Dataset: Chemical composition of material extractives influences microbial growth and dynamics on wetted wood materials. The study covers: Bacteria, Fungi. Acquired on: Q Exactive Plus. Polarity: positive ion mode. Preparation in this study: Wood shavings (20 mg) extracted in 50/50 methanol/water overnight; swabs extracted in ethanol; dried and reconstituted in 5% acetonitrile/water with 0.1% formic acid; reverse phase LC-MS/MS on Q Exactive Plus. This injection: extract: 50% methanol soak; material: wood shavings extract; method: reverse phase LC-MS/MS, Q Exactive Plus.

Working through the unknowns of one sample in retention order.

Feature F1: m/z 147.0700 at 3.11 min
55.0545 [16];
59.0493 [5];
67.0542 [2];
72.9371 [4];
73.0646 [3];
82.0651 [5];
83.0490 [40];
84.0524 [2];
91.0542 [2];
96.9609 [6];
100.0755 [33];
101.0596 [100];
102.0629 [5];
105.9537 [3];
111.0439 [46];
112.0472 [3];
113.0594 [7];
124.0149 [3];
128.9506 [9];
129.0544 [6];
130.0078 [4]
Small ions: 100.0755 C5H10NO+, 82.0651 C5H8N+, 55.0545 C4H7+.

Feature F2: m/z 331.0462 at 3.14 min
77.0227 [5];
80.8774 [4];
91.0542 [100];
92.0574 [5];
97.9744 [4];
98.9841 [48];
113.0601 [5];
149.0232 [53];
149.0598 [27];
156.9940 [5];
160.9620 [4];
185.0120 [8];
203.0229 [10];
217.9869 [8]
Small ions: 91.0542 C7H7+, 77.0227 C2H5O3+.

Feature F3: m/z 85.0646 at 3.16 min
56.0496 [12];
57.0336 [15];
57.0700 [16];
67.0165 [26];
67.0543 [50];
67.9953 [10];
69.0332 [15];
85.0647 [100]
Mass differences fit H2O to 67.0543, CO to 57.0700, C2H4 to 57.0336. Small ions: 69.0332 C4H5O+, 67.0543 C5H7+, 57.0700 C4H9+, 57.0336 C3H5O+, 56.0496 C3H6N+.

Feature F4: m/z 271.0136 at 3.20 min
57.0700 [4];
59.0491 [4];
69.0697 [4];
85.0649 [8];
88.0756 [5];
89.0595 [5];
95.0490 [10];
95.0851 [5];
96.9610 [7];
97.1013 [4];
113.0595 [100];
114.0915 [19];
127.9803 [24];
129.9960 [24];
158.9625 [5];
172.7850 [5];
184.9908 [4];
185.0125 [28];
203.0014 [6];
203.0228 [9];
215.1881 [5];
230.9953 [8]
Mass differences fit C3H2O3 to 185.0125. Small ions: 113.0595 C6H9O2+, 85.0649 C5H9O+.

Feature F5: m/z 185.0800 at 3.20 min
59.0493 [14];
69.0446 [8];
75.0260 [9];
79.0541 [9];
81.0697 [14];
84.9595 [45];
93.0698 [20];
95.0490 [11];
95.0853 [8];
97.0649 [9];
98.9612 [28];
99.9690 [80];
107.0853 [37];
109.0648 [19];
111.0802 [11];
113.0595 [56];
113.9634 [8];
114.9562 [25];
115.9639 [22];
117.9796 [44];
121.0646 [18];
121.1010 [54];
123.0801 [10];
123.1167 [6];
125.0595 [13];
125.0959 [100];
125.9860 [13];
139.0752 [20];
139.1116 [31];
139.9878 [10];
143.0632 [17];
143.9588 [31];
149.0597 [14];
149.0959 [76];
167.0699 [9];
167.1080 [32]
Ion formula probably C9H13O4+. Another ion of the same compound would help confirm this. Some main peaks are unassigned, so the spectrum may be mixed.

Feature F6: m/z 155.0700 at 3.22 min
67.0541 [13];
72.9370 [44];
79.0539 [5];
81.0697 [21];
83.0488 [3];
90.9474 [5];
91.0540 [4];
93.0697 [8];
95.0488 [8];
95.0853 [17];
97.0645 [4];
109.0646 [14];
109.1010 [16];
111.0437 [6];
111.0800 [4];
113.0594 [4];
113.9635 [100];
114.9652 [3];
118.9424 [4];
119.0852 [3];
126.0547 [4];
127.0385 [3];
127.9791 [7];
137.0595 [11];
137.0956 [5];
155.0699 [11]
C8H11O3+; most likely C8H10O3 as [M+H]+. No structure assigned. Some main peaks are unassigned, so the spectrum may be mixed.

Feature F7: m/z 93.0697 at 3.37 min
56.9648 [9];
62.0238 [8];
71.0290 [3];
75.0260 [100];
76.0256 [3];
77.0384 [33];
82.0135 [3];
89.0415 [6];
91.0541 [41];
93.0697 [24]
Composition C7H9+; not identified further.

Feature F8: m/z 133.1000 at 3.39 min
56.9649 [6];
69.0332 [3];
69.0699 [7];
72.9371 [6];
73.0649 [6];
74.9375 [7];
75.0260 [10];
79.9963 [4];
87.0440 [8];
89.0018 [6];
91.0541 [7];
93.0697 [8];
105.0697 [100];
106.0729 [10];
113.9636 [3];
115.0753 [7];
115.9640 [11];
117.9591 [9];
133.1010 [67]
Mass differences fit C2H4 to 105.0697. Small ions: 105.0697 C8H9+, 93.0697 C7H9+, 91.0541 C7H7+, 69.0699 C5H9+.
